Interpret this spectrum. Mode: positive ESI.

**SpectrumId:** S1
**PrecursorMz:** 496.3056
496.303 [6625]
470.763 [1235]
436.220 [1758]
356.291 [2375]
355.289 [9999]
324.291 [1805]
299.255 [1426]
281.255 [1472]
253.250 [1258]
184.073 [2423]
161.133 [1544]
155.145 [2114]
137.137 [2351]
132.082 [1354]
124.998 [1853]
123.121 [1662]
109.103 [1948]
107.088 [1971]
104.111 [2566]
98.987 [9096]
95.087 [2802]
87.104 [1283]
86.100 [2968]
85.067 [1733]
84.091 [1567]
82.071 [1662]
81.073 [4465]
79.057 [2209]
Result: Losses from the precursor: C2H8NO4P to 355.289. Tentative composition C23H47NO8P+. tR 3.2 min.

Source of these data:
Organism: Mus musculus
Mass spectrometer: maXis
Sample: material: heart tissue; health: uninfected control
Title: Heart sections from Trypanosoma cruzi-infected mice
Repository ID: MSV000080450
